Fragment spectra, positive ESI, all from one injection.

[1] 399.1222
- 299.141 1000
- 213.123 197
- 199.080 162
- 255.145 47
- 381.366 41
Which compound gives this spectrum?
Candidate ion formulas, none certain: C17H23N2O7S+ (score 0.08, explains 62%). Retention time: 144 s.

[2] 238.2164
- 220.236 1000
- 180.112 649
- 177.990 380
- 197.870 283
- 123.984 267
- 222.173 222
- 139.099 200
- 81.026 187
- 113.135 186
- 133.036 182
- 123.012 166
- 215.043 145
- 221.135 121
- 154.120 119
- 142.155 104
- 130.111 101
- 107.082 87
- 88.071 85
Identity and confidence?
Composition C15H28NO+; not identified further. A better scan would help confirm this. Some main peaks are unassigned, so the spectrum may be mixed. Retention time: 153 s.

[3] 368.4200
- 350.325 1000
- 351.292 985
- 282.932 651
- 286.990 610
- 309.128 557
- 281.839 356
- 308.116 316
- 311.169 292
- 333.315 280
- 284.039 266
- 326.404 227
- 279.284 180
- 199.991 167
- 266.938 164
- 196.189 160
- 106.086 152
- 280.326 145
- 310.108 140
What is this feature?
Small ions: 106.086 C4H12NO2+. Retention time: 971 s.

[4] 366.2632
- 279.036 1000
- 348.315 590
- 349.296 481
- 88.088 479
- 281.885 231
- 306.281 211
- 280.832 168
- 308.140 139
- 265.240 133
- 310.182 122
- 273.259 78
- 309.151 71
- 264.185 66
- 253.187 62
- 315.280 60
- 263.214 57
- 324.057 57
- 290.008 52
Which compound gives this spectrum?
Tentative composition C21H36NO4+. Some main peaks are unassigned, so the spectrum may be mixed. Retention time: 1218 s.

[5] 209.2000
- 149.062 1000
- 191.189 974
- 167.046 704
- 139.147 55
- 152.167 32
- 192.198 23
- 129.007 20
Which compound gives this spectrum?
Neutral losses: H2O to 191.189. Small ions: 139.147 C10H19+. Retention time: 1185 s.

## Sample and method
MS platform: LTQ Velos ETD
Run type: blank
Method: LC-MS/MS lipidomics positive mode
Data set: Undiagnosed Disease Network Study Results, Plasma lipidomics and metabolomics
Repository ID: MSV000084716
